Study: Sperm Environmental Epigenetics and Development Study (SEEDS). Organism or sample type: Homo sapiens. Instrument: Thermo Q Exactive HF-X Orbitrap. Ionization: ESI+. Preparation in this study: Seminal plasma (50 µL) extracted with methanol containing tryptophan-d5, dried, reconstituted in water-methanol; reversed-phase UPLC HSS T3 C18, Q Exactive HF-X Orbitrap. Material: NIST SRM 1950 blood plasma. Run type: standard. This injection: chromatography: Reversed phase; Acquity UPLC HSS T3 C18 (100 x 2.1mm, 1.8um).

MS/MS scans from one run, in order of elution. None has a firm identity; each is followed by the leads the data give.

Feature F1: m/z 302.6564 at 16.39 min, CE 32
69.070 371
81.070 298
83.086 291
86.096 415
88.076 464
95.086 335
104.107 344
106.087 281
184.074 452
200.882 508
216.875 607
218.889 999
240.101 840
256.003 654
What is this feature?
Small ions: 95.086 C7H11+, 88.076 C4H10NO+, 86.096 C5H12N+, 83.086 C6H11+, 81.070 C6H9+, 69.070 C5H9+. The spectrum may be mixed.

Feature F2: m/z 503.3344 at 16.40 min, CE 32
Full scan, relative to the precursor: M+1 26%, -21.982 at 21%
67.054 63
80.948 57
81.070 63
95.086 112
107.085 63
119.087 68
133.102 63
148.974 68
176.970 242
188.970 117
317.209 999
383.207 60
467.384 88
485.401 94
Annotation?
Best ion formula, uncertain: C28H48NaO6+. Another ion of the same compound would help confirm this. Confidence 0.58.
Fragment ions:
  m/z 67.054 C5H7+
  m/z 81.070 C6H9+
  m/z 95.086 C7H11+
  m/z 107.085 C8H11+
  m/z 119.087 C9H11+
  m/z 317.209 C18H30NaO3+

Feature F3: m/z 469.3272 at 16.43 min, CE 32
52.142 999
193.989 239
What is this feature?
Best ion formula, uncertain: C28H46NaO4+. Another ion of the same compound would help confirm this. The spectrum may be mixed.

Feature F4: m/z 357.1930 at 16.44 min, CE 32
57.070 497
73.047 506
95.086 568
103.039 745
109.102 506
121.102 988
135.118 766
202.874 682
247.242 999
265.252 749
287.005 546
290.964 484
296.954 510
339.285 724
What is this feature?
Small ions: 121.102 C9H13+, 109.102 C8H13+, 103.039 C4H7O3+, 95.086 C7H11+, 57.070 C4H9+. The spectrum may be mixed.

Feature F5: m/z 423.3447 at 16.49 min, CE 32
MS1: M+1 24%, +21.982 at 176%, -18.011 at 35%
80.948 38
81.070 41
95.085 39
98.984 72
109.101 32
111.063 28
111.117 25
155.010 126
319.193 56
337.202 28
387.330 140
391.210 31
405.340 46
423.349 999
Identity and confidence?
Small ions: 111.117 C8H15+, 109.101 C8H13+, 81.070 C6H9+.

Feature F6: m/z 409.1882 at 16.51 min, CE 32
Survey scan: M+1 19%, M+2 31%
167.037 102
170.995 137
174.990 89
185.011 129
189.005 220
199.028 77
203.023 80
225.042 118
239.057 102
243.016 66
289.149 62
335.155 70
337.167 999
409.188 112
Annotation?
Likely metal adduct ion. Confidence 0.52.

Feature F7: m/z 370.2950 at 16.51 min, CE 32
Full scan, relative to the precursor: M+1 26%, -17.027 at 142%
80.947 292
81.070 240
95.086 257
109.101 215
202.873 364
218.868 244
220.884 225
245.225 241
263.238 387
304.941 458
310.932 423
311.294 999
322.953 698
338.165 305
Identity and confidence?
Likely formula C21H36O4 ([M+NH4]+, ion C21H40NO4+).

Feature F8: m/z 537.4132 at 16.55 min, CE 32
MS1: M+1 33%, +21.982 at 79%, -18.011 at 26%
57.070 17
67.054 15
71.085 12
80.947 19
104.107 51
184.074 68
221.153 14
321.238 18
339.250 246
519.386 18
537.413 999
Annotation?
Small ions: 104.107 C5H14NO+, 71.085 C5H11+, 67.054 C5H7+, 57.070 C4H9+. Commonly read as 104.107 (choline), though other structures fit.

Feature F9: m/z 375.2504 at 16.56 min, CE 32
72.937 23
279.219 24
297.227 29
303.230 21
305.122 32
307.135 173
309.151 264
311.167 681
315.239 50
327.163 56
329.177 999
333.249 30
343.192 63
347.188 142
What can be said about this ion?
Best ion formula, uncertain: C21H36NaO4+. Another ion of the same compound would help confirm this. Much of the strong signal is not assigned to this ion. The spectrum may be mixed.

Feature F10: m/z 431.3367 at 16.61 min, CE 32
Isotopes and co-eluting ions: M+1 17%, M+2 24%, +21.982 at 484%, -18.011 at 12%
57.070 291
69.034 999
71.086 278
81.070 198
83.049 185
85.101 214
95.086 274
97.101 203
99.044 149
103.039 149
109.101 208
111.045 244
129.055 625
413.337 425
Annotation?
Small ions: 129.055 C6H9O3+, 111.045 C6H7O2+, 109.101 C8H13+, 103.039 C4H7O3+, 99.044 C5H7O2+, 97.101 C7H13+, 95.086 C7H11+, 85.101 C6H13+, 83.049 C5H7O+, 81.070 C6H9+, 71.086 C5H11+, 69.034 C4H5O+, 57.070 C4H9+.

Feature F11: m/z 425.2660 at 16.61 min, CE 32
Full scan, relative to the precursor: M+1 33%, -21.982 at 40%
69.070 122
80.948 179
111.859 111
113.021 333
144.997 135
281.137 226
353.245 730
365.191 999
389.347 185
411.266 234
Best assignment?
Ion formula C25H38NaO4+; adduct and structure open. Another ion of the same compound would help confirm this.

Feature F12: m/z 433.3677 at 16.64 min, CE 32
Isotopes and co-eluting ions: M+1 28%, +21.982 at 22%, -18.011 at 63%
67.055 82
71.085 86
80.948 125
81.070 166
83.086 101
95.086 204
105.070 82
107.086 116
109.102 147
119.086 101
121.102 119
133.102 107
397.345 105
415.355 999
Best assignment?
Small ions: 107.086 C8H11+, 105.070 C8H9+, 95.086 C7H11+, 83.086 C6H11+, 81.070 C6H9+, 71.085 C5H11+, 67.055 C5H7+.

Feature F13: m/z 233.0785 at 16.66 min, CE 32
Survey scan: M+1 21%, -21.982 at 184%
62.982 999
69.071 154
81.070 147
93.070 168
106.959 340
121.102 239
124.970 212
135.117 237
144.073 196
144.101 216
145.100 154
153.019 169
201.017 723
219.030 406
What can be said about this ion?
Small ions: 121.102 C9H13+, 93.070 C7H9+, 81.070 C6H9+.

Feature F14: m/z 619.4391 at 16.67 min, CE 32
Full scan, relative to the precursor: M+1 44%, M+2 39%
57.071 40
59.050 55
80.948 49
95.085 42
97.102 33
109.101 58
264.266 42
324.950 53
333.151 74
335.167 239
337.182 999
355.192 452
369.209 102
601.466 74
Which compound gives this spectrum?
Small ions: 109.101 C8H13+, 59.050 C3H7O+.

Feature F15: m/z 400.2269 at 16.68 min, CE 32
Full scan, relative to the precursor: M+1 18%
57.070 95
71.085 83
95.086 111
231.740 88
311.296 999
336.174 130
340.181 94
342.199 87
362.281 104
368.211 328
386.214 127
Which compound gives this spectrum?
Small ions: 71.085 C5H11+, 57.070 C4H9+.

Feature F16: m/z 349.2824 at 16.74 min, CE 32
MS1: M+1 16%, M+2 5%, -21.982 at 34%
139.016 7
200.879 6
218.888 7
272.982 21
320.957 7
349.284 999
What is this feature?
Ion formula C19H38N2NaO2+; adduct and structure open. Another ion of the same compound would help confirm this.

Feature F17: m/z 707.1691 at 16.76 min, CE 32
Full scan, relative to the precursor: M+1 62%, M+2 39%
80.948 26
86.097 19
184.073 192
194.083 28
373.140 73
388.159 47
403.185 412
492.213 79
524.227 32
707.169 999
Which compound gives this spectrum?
Tentative formulas, best first: C30H35N4O12S2+ (score 0.09, explains 94%).

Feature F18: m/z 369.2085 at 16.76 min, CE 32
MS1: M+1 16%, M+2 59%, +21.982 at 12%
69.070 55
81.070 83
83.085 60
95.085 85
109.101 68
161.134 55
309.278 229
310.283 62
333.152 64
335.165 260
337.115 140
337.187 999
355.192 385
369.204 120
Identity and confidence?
Small ions: 109.101 C8H13+, 95.085 C7H11+, 83.085 C6H11+, 81.070 C6H9+, 69.070 C5H9+.

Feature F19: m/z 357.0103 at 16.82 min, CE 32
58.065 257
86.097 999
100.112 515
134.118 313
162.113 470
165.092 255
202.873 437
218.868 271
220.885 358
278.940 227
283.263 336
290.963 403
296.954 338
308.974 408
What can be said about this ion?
Likely inorganic or metal-containing ion. Confidence 0.80. The spectrum may be mixed.

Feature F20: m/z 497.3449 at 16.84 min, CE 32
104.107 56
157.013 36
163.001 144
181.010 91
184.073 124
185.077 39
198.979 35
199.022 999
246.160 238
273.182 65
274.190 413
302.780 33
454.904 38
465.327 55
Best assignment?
Tentative formulas, best first: C26H50NaO7+ (score 0.64, explains 64%). Top candidate: [M+Na]+ of C26H50O7. The spectrum may be mixed.

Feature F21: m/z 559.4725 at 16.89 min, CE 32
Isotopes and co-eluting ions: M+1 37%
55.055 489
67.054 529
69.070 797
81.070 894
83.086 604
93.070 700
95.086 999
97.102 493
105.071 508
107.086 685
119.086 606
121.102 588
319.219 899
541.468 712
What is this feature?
Best ion formula, uncertain: C36H63O4+. Confidence 0.82.
Fragment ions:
  m/z 55.055 C4H7+
  m/z 67.054 C5H7+
  m/z 69.070 C5H9+
  m/z 81.070 C6H9+
  m/z 83.086 C6H11+
  m/z 93.070 C7H9+
  m/z 95.086 C7H11+
  m/z 97.102 C7H13+
  m/z 105.071 C8H9+
  m/z 107.086 C8H11+
  m/z 119.086 C9H11+
  m/z 121.102 C9H13+

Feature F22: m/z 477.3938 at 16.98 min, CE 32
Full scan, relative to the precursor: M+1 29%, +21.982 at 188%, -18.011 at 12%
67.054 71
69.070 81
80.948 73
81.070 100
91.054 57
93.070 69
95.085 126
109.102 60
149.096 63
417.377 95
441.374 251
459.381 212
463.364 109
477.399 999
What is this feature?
Precursor loses 2 H2O to 441.374. Small ions: 149.096 C10H13O+, 109.102 C8H13+, 95.085 C7H11+, 93.070 C7H9+, 91.054 C7H7+, 81.070 C6H9+, 69.070 C5H9+. Commonly read as 91.054 (benzyl or tropylium), though other structures fit.

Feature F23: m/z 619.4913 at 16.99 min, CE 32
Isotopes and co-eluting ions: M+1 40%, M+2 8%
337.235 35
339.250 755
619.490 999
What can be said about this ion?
Best ion formula, uncertain: C36H68NaO6+. Confidence 0.61.
Fragment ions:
  m/z 337.235 C18H34NaO4+
  m/z 339.250 C18H36NaO4+
  m/z 619.490 precursor

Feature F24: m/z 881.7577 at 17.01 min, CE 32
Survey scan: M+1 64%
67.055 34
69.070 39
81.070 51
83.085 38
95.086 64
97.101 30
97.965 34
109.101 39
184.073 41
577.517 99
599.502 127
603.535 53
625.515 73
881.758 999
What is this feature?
Small ions: 109.101 C8H13+, 97.101 C7H13+, 95.086 C7H11+, 83.085 C6H11+, 81.070 C6H9+, 69.070 C5H9+, 67.055 C5H7+.

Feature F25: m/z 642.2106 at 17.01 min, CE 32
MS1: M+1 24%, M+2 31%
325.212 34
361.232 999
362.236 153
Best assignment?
Likely siloxane background ion. A better scan would help confirm this. Confidence 0.93.

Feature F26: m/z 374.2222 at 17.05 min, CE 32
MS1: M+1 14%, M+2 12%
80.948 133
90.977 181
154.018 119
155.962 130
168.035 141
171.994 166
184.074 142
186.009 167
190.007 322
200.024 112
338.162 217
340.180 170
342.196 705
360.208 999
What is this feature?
Precursor loses CH4O to 342.196.

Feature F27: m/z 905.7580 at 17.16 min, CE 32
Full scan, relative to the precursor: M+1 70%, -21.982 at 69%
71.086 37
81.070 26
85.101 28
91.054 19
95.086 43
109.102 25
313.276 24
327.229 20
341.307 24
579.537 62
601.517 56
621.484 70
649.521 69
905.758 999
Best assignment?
Best ion formula, uncertain: C57H102NaO6+.
Fragment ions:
  m/z 71.086 C5H11+
  m/z 81.070 C6H9+
  m/z 85.101 C6H13+
  m/z 91.054 C7H7+
  m/z 95.086 C7H11+
  m/z 109.102 C8H13+
  m/z 327.229 C20H32NaO2+
  m/z 601.517 C37H70NaO4+
  m/z 621.484 C39H66NaO4+
  m/z 905.758 precursor

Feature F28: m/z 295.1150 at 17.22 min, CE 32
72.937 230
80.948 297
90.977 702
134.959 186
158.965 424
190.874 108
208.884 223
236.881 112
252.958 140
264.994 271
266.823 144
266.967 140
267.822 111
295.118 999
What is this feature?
Likely inorganic or metal-containing ion. Confidence 0.80. The spectrum may be mixed.

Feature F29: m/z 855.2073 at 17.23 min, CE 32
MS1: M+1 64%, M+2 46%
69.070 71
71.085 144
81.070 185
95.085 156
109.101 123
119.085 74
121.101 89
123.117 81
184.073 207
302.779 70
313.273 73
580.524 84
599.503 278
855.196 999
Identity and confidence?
Small ions: 119.085 C9H11+, 109.101 C8H13+, 95.085 C7H11+, 81.070 C6H9+, 71.085 C5H11+, 69.070 C5H9+.
